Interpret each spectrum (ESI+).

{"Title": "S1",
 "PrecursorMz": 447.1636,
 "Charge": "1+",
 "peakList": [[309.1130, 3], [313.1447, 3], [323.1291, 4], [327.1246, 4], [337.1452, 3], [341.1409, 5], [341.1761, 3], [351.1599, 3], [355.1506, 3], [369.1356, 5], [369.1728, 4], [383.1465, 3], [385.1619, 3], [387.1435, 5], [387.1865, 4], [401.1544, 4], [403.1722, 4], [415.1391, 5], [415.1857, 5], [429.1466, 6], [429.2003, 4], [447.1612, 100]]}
Best ion formula, uncertain: C21H28NaO9+. Another ion of the same compound would help confirm this. Observed at 5.5 min.

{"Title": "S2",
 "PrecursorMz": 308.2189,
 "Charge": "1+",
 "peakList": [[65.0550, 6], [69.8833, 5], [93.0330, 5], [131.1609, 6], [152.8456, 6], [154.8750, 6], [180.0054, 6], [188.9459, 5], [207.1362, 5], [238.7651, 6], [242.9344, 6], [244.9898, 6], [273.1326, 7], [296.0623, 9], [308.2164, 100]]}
Composition C16H31NNaO3+; not identified further. Another ion of the same compound would help confirm this. Observed at 9.1 min.

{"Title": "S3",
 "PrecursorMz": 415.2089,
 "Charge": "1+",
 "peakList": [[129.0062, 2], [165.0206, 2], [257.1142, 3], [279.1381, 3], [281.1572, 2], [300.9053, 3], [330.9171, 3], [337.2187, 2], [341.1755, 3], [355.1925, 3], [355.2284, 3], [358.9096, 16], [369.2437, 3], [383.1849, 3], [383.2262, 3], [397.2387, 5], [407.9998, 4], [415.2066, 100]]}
Best ion formula, uncertain: C22H32NaO6+. This scan alone may not settle the call. Observed at 9.8 min.

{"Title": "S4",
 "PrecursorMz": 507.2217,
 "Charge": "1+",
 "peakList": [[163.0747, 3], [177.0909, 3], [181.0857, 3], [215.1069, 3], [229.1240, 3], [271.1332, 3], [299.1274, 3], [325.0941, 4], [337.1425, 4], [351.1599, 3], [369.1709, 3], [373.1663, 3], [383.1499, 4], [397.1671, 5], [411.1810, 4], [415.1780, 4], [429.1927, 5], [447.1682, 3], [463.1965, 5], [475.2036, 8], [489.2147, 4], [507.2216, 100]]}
Best ion formula, uncertain: C26H35O10+. This scan alone may not settle the call. Observed at 7.3 min.

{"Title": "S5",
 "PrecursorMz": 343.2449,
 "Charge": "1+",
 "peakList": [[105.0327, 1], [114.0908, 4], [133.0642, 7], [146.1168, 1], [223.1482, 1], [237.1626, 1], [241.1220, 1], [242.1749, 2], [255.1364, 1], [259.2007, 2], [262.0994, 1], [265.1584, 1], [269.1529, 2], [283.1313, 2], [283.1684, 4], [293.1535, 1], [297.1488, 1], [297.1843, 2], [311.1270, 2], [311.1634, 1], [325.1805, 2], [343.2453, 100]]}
Composition C17H36NaO5+; not identified further. Another ion of the same compound would help confirm this. Observed at 9.1 min.

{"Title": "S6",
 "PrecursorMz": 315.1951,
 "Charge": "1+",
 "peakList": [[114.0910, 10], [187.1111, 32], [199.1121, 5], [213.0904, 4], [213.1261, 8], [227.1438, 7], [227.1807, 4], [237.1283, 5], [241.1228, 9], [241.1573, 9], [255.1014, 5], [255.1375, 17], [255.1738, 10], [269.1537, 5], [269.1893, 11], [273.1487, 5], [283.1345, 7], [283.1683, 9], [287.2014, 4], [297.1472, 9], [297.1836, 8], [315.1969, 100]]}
Precursor loses H2O to 297.1836, CH4O to 283.1683, CH2O2 to 269.1893, C2H4O2 to 255.1738. By mass alone: 114.0910 C6H12NO+. No confident formula. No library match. Observed at 9.3 min.

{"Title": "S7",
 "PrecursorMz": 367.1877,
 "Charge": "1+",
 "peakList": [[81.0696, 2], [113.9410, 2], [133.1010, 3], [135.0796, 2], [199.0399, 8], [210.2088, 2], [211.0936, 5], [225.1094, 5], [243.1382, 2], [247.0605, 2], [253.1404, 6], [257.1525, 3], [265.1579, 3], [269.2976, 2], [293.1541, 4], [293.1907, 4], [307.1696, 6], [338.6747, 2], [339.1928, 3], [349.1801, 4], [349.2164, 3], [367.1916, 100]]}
Precursor loses CO to 339.1928. By mass alone: 135.0796 C9H11O+, 133.1010 C10H13+, 81.0696 C6H9+. No confident formula. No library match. Observed at 9.7 min.

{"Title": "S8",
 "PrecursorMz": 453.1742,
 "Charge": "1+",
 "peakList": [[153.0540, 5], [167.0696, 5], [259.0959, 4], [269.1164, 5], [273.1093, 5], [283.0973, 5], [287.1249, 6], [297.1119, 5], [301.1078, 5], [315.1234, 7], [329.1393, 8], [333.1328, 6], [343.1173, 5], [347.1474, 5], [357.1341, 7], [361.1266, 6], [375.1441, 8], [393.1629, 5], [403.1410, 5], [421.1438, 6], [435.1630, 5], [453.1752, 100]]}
Best ion formula, uncertain: C22H29O10+. This scan alone may not settle the call. Observed at 6.0 min.

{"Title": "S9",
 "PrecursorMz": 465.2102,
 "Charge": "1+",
 "peakList": [[245.1154, 50, "C15H17O3+"], [261.1110, 51, "C15H17O4+"], [267.1362, 53, "C18H19O2+"], [269.1151, 52, "C17H17O3+"], [287.1262, 52, "C17H19O4+"], [299.1252, 56, "C18H19O4+"], [309.1466, 60], [313.1413, 68, "C19H21O4+"], [327.1587, 59, "C20H23O4+"], [331.1550, 52], [341.1716, 58], [345.1322, 49, "C19H21O6+"], [355.1521, 71, "C21H23O5+"], [369.1676, 54, "C22H25O5+ (C2H8O4 lost)"], [373.1661, 73], [387.1826, 78], [391.1770, 55], [405.1526, 52, "C21H25O8+ (C3H8O lost)"], [419.2156, 70], [421.1823, 55, "C22H29O8+ (C2H4O lost)"], [433.1885, 100], [447.2021, 51]]}
Best ion formula, uncertain: C24H33O9+. Observed at 7.6 min.

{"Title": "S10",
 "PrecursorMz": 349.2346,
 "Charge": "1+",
 "peakList": [[85.1009, 2, "C6H13+"], [89.0593, 6], [95.0854, 1, "C7H11+"], [107.0856, 1, "C8H11+"], [123.0799, 1, "C8H11O+"], [133.0851, 3], [139.0755, 1, "C8H11O2+"], [159.1165, 1, "C12H15+"], [161.1311, 1, "C12H17+"], [174.1016, 1], [185.1315, 4, "C14H17+"], [197.1142, 7, "C9H18NaO3+"], [199.1298, 2, "C9H20NaO3+"], [203.1425, 2], [204.1508, 1], [243.1366, 1], [275.1420, 1], [289.1450, 1], [289.2185, 1], [317.1135, 1], [317.2113, 1], [349.2344, 100, "C19H34NaO4+ (precursor)"]]}
Best ion formula, uncertain: C19H34NaO4+. This scan alone may not settle the call. Observed at 9.8 min.

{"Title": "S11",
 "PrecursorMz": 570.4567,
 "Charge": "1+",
 "peakList": [[57.0697, 8, "C4H9+"], [58.0731, 3], [71.0850, 17, "C5H11+"], [78.0401, 3], [85.1006, 14, "C6H13+"], [87.0434, 100, "C4H7O2+"], [88.0468, 21], [89.0592, 70, "C4H9O2+"], [107.0688, 6, "C4H11O3+"], [111.1157, 4, "C8H15+"], [114.1206, 3], [117.0902, 3], [124.9533, 3], [130.0856, 4], [131.0696, 4, "C6H11O3+"], [133.0853, 71, "C6H13O3+"], [151.0947, 3], [177.1113, 22, "C8H17O4+"], [237.8168, 3], [282.1887, 3], [316.1913, 3], [398.3257, 4]]}
Best ion formula, uncertain: C29H64NO9+. Another ion of the same compound would help confirm this. Observed at 10.5 min.

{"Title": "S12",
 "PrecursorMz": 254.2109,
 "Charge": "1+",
 "peakList": [[95.0852, 9, "C7H11+"], [109.1007, 9, "C8H13+"], [124.1118, 5, "C8H14N+"], [135.1162, 6, "C10H15+"], [138.1273, 6, "C9H16N+"], [148.0301, 7], [152.1431, 9, "C10H18N+"], [158.0140, 15], [166.1582, 5, "C11H20N+ (C4H8O2 lost)"], [172.0305, 14], [182.0145, 45], [191.1788, 13, "C14H23+ (CH5NO2 lost)"], [196.0296, 12], [206.0143, 10], [208.2053, 31, "C14H26N+ (CH2O2 lost)"], [209.1893, 10, "C14H25O+ (CH3NO lost)"], [218.1903, 5, "C15H24N+ (2 H2O lost)"], [226.2157, 19, "C14H28NO+ (CO lost)"], [230.0147, 5], [234.0099, 8], [252.0186, 5], [254.2113, 100, "C15H28NO2+ (precursor)"]]}
Composition C15H28NO2+; not identified further. Observed at 9.1 min.

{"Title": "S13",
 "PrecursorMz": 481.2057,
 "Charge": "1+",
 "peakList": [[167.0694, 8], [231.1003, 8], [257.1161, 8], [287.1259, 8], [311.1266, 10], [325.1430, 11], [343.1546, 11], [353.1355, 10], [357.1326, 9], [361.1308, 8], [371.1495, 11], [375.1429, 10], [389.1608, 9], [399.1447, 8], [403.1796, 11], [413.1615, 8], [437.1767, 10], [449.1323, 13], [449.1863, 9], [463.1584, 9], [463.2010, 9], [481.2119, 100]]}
Composition C24H33O10+; not identified further. Another ion of the same compound would help confirm this. Observed at 6.3 min.

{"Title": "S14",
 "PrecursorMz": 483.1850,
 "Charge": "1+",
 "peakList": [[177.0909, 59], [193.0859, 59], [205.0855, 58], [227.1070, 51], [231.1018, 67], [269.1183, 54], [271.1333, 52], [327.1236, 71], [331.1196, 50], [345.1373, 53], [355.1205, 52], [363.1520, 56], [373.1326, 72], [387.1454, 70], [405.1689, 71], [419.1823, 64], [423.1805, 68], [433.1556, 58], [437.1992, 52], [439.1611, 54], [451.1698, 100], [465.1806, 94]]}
Best ion formula, uncertain: C23H31O11+. Another ion of the same compound would help confirm this. Observed at 5.6 min.

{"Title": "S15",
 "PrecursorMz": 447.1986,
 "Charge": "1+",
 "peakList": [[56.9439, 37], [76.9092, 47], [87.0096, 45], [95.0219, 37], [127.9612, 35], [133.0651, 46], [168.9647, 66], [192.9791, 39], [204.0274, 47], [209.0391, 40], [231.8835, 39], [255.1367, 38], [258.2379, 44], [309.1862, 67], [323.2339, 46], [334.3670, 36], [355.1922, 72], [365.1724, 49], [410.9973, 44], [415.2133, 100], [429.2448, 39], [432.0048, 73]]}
Best ion formula, uncertain: C22H32NaO8+. This scan alone may not settle the call. Observed at 9.7 min.

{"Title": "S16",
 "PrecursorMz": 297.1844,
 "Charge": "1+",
 "peakList": [[119.0848, 3, "C9H11+"], [133.0641, 3, "C9H9O+"], [195.1157, 4, "C15H15+"], [209.1316, 6, "C16H17+ (C4H8O2 lost)"], [223.1116, 6, "C16H15O+ (C4H10O lost)"], [223.1493, 4], [237.0938, 6], [237.1282, 13], [237.1635, 10, "C18H21+ (C2H4O2 lost)"], [241.1211, 6, "C16H17O2+ (C4H8 lost)"], [251.1062, 3], [251.1431, 6], [251.1792, 9, "C19H23+ (CH2O2 lost)"], [253.1953, 4], [255.1006, 4], [255.1371, 5, "C17H19O2+ (C3H6 lost)"], [269.1150, 5], [269.1527, 9, "C18H21O2+ (C2H4 lost)"], [269.1893, 3, "C19H25O+ (CO lost)"], [279.1376, 5], [279.1758, 4], [297.1849, 100, "C20H25O2+ (precursor)"]]}
Composition C20H25O2+; not identified further. Observed at 8.1 min.

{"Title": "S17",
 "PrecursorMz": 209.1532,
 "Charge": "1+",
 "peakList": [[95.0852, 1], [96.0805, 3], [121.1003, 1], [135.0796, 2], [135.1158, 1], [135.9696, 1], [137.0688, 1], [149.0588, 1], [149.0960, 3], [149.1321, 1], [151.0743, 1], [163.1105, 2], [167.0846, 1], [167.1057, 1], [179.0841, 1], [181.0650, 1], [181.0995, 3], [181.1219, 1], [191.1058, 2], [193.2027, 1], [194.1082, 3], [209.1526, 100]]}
C13H21O2+; most likely C13H20O2 as [M+H]+. No structure assigned. Observed at 9.4 min.

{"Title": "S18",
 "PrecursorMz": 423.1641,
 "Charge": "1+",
 "peakList": [[257.1159, 6, "C16H17O3+"], [271.0953, 6, "C16H15O4+"], [275.1259, 6, "C16H19O4+"], [285.1110, 6, "C17H17O4+"], [299.1271, 6, "C18H19O4+"], [303.1223, 7, "C17H19O5+"], [313.1063, 6, "C18H17O5+"], [313.1431, 5, "C19H21O4+"], [317.1383, 7], [327.1576, 5, "C20H23O4+ (CH4O5 lost)"], [331.1182, 6], [331.1544, 4], [345.1330, 8, "C19H21O6+ (C2H6O3 lost)"], [345.1699, 7], [349.1292, 5], [359.1493, 4], [363.1449, 10], [377.1617, 5], [379.1734, 4, "C20H27O7+ (CO2 lost)"], [391.1348, 8], [405.1489, 7], [423.1607, 100, "C21H27O9+ (precursor)"]]}
Best ion formula, uncertain: C21H27O9+. Observed at 6.1 min.

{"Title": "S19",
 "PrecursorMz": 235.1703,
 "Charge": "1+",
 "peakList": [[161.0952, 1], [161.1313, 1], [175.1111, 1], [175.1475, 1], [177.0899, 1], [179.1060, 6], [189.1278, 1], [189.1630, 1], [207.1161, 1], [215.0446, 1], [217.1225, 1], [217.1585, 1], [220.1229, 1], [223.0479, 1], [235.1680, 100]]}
Precursor loses H2O to 217.1585, C2H6O to 189.1278. No confident formula. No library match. Observed at 9.5 min.

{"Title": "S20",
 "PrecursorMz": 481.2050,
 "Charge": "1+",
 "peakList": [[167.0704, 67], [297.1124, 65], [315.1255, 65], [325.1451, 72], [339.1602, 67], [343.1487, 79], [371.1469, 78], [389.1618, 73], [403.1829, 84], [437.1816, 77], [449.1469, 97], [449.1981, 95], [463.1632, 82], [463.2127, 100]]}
Best ion formula, uncertain: C24H33O10+. Another ion of the same compound would help confirm this. Observed at 6.0 min.

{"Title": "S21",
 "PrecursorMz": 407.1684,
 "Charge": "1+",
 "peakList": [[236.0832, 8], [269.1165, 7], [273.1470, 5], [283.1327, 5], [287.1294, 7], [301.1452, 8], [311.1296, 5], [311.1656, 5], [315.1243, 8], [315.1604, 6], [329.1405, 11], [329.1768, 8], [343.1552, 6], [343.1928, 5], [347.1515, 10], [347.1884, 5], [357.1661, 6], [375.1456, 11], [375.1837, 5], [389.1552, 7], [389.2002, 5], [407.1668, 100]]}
Composition C21H27O8+; not identified further. This scan alone may not settle the call. Observed at 6.8 min.

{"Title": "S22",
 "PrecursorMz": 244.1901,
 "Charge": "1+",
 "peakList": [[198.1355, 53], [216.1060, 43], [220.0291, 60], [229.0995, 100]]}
Composition C13H26NO3+; not identified further. This scan alone may not settle the call. Observed at 6.5 min.

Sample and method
Source given for the study: environmental samples
Instrument: Q Exactive
Setting: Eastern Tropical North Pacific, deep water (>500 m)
Material: deep seawater dissolved organic matter
Dataset: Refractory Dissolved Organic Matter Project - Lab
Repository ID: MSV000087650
